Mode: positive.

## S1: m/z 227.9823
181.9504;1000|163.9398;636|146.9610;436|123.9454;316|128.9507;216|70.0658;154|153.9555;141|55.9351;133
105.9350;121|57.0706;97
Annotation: Likely inorganic or metal-containing ion. Eluted at 7.6 min.

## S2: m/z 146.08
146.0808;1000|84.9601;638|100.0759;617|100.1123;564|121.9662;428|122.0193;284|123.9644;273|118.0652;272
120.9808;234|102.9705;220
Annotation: Small ions: 100.0759 C5H10NO+. Eluted at 7.5 min.

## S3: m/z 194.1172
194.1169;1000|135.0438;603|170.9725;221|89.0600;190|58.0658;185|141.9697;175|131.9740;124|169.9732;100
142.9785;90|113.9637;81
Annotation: Small ions: 89.0600 C4H9O2+, 58.0658 C3H8N+. Often a marker: 89.0600 (polyethylene glycol unit); isomers are possible. Eluted at 7.7 min.

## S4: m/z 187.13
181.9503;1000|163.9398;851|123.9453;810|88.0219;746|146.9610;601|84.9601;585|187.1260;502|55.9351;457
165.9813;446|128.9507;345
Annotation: No confident match or formula. Eluted at 7.5 min.

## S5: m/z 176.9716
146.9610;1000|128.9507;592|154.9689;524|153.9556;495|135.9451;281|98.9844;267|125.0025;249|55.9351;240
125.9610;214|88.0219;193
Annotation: Likely inorganic or metal-containing ion. Eluted at 7.5 min.

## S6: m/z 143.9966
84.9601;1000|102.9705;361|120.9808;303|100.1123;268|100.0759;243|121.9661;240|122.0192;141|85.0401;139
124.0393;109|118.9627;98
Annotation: Unknown. Eluted at 7.5 min.

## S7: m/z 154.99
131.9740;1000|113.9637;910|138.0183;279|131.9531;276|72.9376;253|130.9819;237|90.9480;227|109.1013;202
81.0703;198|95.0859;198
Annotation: Likely iron adduct ion: FeC4H7N2O+. This scan alone may not settle the call. Eluted at 7.8 min.

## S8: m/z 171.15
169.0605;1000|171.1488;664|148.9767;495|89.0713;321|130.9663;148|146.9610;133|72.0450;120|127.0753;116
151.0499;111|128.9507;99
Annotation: Small ions: 89.0713 C3H9N2O+, 72.0450 C3H6NO+. Eluted at 7.4 min.

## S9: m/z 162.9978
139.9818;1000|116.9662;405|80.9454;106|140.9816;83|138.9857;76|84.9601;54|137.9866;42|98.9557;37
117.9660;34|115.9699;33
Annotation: Likely inorganic or metal-containing ion. Eluted at 7.6 min.

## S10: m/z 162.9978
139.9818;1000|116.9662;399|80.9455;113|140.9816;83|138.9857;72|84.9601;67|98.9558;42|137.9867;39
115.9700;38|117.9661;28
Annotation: Likely inorganic or metal-containing ion. Eluted at 7.5 min.

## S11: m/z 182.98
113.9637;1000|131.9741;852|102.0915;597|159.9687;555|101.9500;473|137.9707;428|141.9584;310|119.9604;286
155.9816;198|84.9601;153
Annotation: Likely inorganic or metal-containing ion. Eluted at 7.7 min.

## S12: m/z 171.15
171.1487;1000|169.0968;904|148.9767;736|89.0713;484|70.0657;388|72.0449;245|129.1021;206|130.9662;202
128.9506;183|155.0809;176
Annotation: Small ions: 89.0713 C3H9N2O+, 72.0449 C3H6NO+, 70.0657 C4H8N+. Often a marker: 70.0657 (proline immonium); isomers are possible. Eluted at 7.7 min.

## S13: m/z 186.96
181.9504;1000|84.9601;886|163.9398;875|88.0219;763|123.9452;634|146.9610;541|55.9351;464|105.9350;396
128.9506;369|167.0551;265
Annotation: Likely inorganic or metal-containing ion. Eluted at 7.4 min.

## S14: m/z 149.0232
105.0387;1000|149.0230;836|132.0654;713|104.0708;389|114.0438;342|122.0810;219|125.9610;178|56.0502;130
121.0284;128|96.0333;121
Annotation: Unknown. Eluted at 7.5 min.

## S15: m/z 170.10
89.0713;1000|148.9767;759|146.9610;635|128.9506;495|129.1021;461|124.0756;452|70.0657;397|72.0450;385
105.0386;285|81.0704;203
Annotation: Small ions: 89.0713 C3H9N2O+, 81.0704 C6H9+, 70.0657 C4H8N+. Often a marker: 70.0657 (proline immonium); isomers are possible. Eluted at 7.7 min.

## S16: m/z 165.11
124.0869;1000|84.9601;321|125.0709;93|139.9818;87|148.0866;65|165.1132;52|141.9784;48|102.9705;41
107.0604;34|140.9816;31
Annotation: No annotation. Eluted at 7.7 min.

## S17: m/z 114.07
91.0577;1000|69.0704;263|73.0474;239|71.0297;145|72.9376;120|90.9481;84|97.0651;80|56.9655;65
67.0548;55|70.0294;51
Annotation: Small ions: 69.0704 C5H9+, 67.0548 C5H7+. Eluted at 7.5 min.

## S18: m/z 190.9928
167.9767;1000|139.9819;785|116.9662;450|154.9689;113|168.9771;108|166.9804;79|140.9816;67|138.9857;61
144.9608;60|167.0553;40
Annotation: Likely inorganic or metal-containing ion. Eluted at 7.5 min.

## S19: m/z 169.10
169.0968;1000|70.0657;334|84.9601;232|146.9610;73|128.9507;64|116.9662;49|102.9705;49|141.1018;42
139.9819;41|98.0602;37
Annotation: Unknown. Eluted at 7.6 min.

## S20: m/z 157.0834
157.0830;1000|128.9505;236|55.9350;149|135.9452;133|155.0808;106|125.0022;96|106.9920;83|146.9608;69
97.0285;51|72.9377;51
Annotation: Small ions: 97.0285 C5H5O2+. Eluted at 7.6 min.

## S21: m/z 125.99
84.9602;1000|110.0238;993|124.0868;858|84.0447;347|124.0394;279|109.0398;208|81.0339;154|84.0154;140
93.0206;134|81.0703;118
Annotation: Not annotated. Eluted at 7.7 min.

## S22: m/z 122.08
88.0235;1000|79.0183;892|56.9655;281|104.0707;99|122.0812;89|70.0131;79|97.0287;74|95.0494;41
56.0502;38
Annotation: Small ions: 104.0707 C4H10NO2+. Eluted at 7.7 min.

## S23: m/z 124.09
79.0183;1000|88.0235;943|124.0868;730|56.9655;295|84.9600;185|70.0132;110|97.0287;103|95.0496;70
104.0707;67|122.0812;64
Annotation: Small ions: 95.0496 C6H7O+. Eluted at 7.7 min.

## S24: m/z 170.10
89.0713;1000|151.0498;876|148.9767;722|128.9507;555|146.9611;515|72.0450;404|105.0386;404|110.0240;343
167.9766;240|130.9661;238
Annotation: Tentative composition C8H13N2O2+. The selected precursor is its M+1 isotope peak. Eluted at 7.5 min.

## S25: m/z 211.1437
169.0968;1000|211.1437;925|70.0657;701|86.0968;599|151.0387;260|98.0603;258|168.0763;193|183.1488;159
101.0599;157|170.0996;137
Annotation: Small ions: 101.0599 C5H9O2+, 98.0603 C5H8NO+, 86.0968 C5H12N+, 70.0657 C4H8N+. Often a marker: 86.0968 (leucine or isoleucine immonium), 70.0657 (proline immonium); isomers are possible. Eluted at 7.6 min.

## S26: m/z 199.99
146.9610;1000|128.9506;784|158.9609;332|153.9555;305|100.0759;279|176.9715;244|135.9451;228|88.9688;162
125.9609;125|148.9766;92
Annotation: Likely inorganic or metal-containing ion. Eluted at 7.5 min.

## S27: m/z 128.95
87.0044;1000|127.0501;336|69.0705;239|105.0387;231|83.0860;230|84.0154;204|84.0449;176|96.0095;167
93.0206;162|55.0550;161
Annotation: No annotation. Eluted at 7.7 min.

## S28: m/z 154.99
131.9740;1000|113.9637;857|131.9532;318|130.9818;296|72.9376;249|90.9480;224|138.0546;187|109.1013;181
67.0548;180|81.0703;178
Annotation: Likely iron adduct ion: FeC4H7N2O+. Eluted at 7.6 min.

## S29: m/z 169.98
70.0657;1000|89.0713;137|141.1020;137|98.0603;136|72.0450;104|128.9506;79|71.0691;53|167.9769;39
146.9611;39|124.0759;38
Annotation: No annotation. Eluted at 7.6 min.

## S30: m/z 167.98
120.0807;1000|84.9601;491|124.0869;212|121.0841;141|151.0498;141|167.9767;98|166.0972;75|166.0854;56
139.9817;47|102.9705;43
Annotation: Unassigned. Eluted at 7.5 min.

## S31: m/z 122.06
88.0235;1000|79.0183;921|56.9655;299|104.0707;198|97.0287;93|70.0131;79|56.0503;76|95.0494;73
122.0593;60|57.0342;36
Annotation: Small ions: 95.0494 C6H7O+, 79.0183 C5H3O+. Eluted at 7.6 min.

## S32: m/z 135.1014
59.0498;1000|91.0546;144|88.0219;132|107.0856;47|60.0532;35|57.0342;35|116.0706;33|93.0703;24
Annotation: Small ions: 59.0498 C3H7O+. Eluted at 7.6 min.

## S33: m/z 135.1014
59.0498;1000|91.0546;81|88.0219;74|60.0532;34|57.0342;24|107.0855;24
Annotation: Small ions: 59.0498 C3H7O+. Eluted at 7.7 min.

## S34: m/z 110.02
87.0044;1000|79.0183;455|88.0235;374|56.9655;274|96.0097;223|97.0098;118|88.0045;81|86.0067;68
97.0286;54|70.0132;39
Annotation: Unknown. Eluted at 7.5 min.

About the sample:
Species: Nostoc punctiforme
Mass spectrometer: Q Exactive
Preparation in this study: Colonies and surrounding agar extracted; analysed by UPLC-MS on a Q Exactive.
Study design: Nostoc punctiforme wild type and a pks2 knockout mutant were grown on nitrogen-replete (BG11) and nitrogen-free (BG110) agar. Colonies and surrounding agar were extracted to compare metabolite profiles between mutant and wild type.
Sample metadata: strain: ATCC 29133 (PCC 73102); medium: BG110 agar (no nitrogen); extract: colony and surrounding agar; genotype: pks2 knockout
Study: Nostoc punctiforme ATCC 29133
